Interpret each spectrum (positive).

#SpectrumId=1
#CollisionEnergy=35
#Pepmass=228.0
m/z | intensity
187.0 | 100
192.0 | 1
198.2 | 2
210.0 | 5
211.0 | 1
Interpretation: Reads as inorganic or metal-containing ion. Confidence 0.65. RT 5.7 min.

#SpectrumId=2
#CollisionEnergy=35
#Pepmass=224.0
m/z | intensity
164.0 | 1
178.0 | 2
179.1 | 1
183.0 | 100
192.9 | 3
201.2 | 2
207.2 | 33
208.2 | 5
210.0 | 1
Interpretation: Reads as inorganic or metal-containing ion. This scan alone may not settle the call. Confidence 0.78. RT 7.4 min.

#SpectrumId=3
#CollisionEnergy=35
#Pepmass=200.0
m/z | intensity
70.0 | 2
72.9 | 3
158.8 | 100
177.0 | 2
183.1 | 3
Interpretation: Reads as inorganic or metal-containing ion. Confidence 0.65. RT 5.7 min.

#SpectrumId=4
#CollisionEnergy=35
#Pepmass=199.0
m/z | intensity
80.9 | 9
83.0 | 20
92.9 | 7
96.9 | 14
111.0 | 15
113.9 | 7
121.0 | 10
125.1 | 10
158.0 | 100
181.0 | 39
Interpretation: Reads as inorganic or metal-containing ion. Confidence 0.65. RT 6.5 min.

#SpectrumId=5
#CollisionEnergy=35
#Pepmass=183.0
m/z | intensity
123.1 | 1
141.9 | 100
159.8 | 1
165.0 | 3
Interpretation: Reads as inorganic or metal-containing ion. Confidence 0.65. RT 7.0 min.

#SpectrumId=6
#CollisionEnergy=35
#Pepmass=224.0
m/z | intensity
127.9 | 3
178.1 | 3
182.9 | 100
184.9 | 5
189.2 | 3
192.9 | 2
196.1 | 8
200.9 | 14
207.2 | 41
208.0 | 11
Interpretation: Reads as inorganic or metal-containing ion. This scan alone may not settle the call. Confidence 0.77. RT 5.5 min.

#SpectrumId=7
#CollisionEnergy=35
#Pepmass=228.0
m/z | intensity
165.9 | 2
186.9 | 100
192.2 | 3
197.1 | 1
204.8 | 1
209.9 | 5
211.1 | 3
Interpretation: Reads as inorganic or metal-containing ion. Confidence 0.65. RT 6.6 min.

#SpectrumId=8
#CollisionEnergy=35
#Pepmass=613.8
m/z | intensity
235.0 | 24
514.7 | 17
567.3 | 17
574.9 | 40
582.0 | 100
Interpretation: Reads as inorganic or metal-containing ion. Confidence 0.65. RT 6.0 min.

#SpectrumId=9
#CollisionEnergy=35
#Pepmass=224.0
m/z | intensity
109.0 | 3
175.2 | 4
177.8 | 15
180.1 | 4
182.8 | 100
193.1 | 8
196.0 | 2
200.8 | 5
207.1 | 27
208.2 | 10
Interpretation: Reads as inorganic or metal-containing ion. This scan alone may not settle the call. Confidence 0.78. RT 5.5 min.

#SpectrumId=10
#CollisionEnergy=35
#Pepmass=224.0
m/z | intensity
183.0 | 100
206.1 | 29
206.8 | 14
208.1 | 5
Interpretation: Reads as inorganic or metal-containing ion. Confidence 0.65. RT 6.0 min.

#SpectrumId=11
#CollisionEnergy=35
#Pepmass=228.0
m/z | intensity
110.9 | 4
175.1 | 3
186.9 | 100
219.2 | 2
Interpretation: Reads as inorganic or metal-containing ion. Confidence 0.65. RT 6.2 min.

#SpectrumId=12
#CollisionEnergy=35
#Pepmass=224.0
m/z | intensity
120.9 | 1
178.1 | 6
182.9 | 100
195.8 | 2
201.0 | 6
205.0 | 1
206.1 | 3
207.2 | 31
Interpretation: Reads as inorganic or metal-containing ion. This scan alone may not settle the call. Confidence 0.78. RT 6.8 min.

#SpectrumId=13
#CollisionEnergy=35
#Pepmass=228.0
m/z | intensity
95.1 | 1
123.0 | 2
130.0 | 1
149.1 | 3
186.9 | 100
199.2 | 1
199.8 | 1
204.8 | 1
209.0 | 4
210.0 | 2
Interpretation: Reads as inorganic or metal-containing ion. Confidence 0.65. RT 7.1 min.

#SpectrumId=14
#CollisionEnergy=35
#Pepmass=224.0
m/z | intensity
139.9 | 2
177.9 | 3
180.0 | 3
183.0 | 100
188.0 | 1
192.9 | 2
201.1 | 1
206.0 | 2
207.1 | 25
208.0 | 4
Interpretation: Reads as inorganic or metal-containing ion. Confidence 0.65. RT 6.1 min.

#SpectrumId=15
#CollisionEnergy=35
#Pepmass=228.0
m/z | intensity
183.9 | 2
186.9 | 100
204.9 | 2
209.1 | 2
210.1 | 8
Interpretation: Reads as inorganic or metal-containing ion. Confidence 0.65. RT 7.1 min.

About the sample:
Listed for the study as a whole: food metagenome, blank sample
Acquired on: LTQ-FT (Thermo Fisher Scientific)
Run details: food: Liquid milk; organism: food metagenome
Title: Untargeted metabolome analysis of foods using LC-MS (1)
